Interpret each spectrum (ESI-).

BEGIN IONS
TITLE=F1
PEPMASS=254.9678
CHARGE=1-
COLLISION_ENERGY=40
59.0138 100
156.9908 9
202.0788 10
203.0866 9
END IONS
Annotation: Probably not a sample metabolite as such: salt cluster ion, C4H9O8PK-. Retention 3.7 min.

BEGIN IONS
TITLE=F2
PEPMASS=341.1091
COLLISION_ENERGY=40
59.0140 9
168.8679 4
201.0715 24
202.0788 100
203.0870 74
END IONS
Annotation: Fragments with one fitting formula: 59.0140 C2H3O2-. Candidate ion formulas, none certain: C15H22N2O3PS-, score 0.56. If right, neutral C15H23N2O3PS, [M-H]-. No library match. Retention 3.9 min.

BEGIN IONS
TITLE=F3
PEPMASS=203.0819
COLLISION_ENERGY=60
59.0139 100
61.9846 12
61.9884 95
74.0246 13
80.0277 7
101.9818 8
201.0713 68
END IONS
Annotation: Fragments with one fitting formula: 74.0246 C2H4NO2-, 59.0139 C2H3O2-. No formula scored well. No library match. The spectrum may be mixed. Retention 3.9 min.

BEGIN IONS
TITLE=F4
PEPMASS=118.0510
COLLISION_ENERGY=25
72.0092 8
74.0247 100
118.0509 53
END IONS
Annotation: [M-H]- of C4H9NO3, probably threonine, CC(O)C(N)C(=O)O. Class: Carboxylic acids and derivatives. Retention 3.8 min.
Peak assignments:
72.0092: C2H2NO2- loss of C2H6O
74.0247: C2H4NO2- glycinate
118.0509: precursor
Ranked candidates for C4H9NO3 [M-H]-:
threonine, CC(O)C(N)C(=O)O, p=0.80
1-amino-1,3-dihydroxybutan-2-one, CC(O)C(=O)C(N)O, p=0.04
not listed, p=0.16

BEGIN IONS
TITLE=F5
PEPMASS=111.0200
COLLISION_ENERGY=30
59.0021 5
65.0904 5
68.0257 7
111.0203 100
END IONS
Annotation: Ion formula probably C4H3N2O2-. This scan alone may not settle the call. Retention 3.7 min.

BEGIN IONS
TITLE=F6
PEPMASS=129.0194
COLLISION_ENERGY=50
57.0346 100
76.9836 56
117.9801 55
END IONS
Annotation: The ion is C5H5O4-. The spectrum may be mixed. Retention 3.9 min.

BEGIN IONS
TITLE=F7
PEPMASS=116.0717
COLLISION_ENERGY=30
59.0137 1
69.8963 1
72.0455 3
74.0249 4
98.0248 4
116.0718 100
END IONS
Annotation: Ion C5H10NO2-, likely [M-H]- of C5H11NO2; structure open. Retention 3.9 min.
Peak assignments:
59.0137: C2H3O2- loss of C3H7N
72.0455: C3H6NO- loss of C2H4O
74.0249: C2H4NO2- loss of C3H6
116.0718: precursor

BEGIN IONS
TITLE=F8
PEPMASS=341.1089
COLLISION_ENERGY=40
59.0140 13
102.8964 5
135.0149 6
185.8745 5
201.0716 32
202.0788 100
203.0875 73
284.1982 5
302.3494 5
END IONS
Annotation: Fragments with one fitting formula: 59.0140 C2H3O2-. Candidate ion formulas, none certain: C15H22N2O3PS-, score 0.51. If right, neutral C15H23N2O3PS, [M-H]-. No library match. Retention 3.7 min.

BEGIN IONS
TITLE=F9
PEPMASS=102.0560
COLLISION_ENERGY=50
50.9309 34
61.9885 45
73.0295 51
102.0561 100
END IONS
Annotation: The ion is C4H8NO2-. The spectrum may be mixed. Retention 3.9 min.

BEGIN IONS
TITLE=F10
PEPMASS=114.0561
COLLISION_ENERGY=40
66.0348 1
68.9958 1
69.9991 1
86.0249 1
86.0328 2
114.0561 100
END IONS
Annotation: Ion formula probably C5H8NO2-. Retention 3.8 min.

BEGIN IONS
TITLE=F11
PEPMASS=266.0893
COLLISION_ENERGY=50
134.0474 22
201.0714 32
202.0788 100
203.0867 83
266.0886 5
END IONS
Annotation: Ion formula probably C10H12N5O4-. Some main peaks are unassigned, so the spectrum may be mixed. Retention 3.9 min.

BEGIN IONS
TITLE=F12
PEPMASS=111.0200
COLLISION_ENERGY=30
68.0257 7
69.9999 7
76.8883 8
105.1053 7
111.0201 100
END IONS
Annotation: Ion C4H3N2O2-, likely [M-H]- of C4H4N2O2; structure open. Retention 3.8 min.

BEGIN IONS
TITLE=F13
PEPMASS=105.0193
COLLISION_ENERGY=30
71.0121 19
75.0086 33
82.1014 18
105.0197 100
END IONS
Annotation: The ion is C3H5O4-. Retention 3.9 min.

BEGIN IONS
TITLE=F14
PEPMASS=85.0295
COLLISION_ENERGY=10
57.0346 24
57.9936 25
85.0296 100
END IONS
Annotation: Ion C4H5O2-, likely [M-H]- of C4H6O2; structure open. The spectrum may be mixed. Retention 3.8 min.

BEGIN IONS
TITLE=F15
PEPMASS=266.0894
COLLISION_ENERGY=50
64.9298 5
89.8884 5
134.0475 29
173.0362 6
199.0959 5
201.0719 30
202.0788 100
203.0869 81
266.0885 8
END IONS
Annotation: Ion formula probably C10H12N5O4-. Some main peaks are unassigned, so the spectrum may be mixed. Retention 3.7 min.

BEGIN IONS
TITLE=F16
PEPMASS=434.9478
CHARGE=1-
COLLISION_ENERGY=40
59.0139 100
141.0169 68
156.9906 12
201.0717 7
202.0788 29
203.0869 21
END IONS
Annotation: Probably not a sample metabolite as such: salt cluster ion, C8H15O12PNaK2-. Retention 3.8 min.

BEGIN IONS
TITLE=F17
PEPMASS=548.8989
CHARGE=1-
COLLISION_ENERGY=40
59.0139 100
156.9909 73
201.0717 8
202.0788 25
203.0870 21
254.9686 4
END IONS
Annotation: Probably not a sample metabolite as such: salt cluster ion, C6H8O14F6P2Na3-. Retention 3.8 min.

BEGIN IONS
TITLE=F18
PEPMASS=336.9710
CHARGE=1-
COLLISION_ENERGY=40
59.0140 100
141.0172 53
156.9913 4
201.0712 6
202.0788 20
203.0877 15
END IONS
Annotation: Probably not a sample metabolite as such: salt cluster ion, C8H12O8NaK2-. Retention 3.8 min.

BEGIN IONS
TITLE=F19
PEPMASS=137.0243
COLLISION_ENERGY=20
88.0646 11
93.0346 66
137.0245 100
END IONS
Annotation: Tentatively Salicylic acid, O=C(O)c1ccccc1O (C7H6O3, [M-H]-). This scan alone may not settle the call. Retention 3.7 min.
Peak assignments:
93.0346: C6H5O- loss of CO2
137.0245: precursor
Ranked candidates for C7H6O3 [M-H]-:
Salicylic acid, O=C(O)c1ccccc1O, p=0.52
4-Hydroxybenzoic acid, O=C(O)c1ccc(O)cc1, p=0.12
3-hydroxybenzoic acid, O=C(O)c1cccc(O)c1, p=0.11
not listed, p=0.25

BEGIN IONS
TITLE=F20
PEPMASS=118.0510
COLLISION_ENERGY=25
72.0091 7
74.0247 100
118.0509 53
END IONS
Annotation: [M-H]- of C4H9NO3, probably threonine, CC(O)C(N)C(=O)O. Retention 3.9 min.
Peak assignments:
72.0091: C2H2NO2- loss of C2H6O
74.0247: C2H4NO2- glycinate
118.0509: precursor
Ranked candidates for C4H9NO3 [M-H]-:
threonine, CC(O)C(N)C(=O)O, p=0.80
1-amino-1,3-dihydroxybutan-2-one, CC(O)C(=O)C(N)O, p=0.04
not listed, p=0.16

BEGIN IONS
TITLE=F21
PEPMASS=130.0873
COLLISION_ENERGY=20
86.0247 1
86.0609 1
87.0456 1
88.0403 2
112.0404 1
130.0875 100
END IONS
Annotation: Ion C6H12NO2-, likely [M-H]- of C6H13NO2; structure open. Retention 3.7 min.
Peak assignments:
86.0247: C3H4NO2- loss of C3H8
86.0609: C4H8NO- loss of C2H4O
87.0456: C4H7O2- loss of C2H5N
88.0403: C3H6NO2- loss of C3H6
130.0875: precursor

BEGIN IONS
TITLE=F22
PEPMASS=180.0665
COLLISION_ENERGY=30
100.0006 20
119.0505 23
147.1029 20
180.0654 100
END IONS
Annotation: Ion C9H10NO3-, likely [M-H]- of C9H11NO3; structure open. Retention 3.8 min.

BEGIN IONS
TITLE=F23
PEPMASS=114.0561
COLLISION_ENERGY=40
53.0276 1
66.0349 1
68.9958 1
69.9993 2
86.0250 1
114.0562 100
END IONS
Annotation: The ion is C5H8NO2-. Retention 3.9 min.

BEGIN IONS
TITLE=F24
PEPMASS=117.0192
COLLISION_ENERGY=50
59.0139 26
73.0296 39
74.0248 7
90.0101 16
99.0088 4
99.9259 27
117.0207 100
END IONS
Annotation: The ion is C4H5O4-. This scan alone may not settle the call. The spectrum may be mixed. Retention 3.9 min.
Peak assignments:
59.0139: C2H3O2- loss of C2H2O2
73.0296: C3H5O2- loss of CO2
99.0088: C4H3O3- loss of H2O
117.0207: precursor

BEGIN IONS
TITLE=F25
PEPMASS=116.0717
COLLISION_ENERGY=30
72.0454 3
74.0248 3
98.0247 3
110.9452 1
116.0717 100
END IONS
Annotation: Ion C5H10NO2-, likely [M-H]- of C5H11NO2; structure open. Retention 3.9 min.
Peak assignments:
72.0454: C3H6NO- loss of C2H4O
74.0248: C2H4NO2- loss of C3H6
116.0717: precursor

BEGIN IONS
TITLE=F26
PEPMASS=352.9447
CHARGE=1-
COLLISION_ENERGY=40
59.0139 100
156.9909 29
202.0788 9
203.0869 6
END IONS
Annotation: Probably not a sample metabolite as such: salt cluster ion, C6H12O10PK2-. Retention 3.7 min.

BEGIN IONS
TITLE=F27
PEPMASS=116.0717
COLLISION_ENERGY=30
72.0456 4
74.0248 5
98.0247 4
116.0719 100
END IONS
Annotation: Ion C5H10NO2-, likely [M-H]- of C5H11NO2; structure open. Retention 3.8 min.
Peak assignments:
72.0456: C3H6NO- loss of C2H4O
74.0248: C2H4NO2- loss of C3H6
116.0719: precursor

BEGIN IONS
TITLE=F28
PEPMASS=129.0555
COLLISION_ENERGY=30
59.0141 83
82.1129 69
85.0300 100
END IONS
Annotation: Ion C6H9O3-, likely [M-H]- of C6H10O3; structure open. Retention 3.8 min.
Peak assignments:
59.0141: C2H3O2- loss of C4H6O
85.0300: C4H5O2- loss of C2H4O

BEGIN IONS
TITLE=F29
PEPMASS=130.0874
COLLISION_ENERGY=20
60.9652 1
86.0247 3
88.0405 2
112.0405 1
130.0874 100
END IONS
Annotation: Ion C6H12NO2-, likely [M-H]- of C6H13NO2; structure open. Retention 3.9 min.
Peak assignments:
86.0247: C3H4NO2- loss of C3H8
88.0405: C3H6NO2- loss of C3H6
130.0874: precursor

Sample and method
Instrument: Thermo Orbitrap Exploris 120
Run type: pooled QC
Sample metadata: chromatography: HILIC; Atlantis Premier BEH Z-HILIC Column (2.1 × 100 mm, 1.7 μm); material: Tumor cells
Data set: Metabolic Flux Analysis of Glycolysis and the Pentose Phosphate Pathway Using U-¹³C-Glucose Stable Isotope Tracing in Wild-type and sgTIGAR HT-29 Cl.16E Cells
